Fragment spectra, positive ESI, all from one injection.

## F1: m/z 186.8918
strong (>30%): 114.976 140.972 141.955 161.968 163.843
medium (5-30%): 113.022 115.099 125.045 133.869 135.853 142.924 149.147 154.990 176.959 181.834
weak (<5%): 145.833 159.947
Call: Reads as inorganic or metal-containing ion. (p = 0.65). Eluted at 1163 s.

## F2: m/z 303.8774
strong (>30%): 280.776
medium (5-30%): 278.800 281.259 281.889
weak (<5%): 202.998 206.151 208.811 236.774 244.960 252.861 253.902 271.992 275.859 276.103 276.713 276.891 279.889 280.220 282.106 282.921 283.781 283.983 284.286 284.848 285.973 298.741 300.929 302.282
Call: Reads as inorganic or metal-containing ion. (p = 0.65). Eluted at 1128 s.

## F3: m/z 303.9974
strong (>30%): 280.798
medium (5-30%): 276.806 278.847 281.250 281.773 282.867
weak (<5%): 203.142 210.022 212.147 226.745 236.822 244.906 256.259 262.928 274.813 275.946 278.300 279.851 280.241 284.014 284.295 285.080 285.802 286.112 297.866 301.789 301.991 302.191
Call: Reads as inorganic or metal-containing ion. (p = 0.65). Eluted at 1121 s.

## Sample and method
Sample origin: Fungi
Instrument: amaZon X
Preparation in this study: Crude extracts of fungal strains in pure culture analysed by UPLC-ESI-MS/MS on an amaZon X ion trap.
Setting: root endosphere isolate
Method: UPLC-ESI-MS/MS, amaZon X
Material: crude extract of pure fungal culture
Study: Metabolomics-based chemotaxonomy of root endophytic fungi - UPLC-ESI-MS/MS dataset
Keywords: Endophytes, Fungi
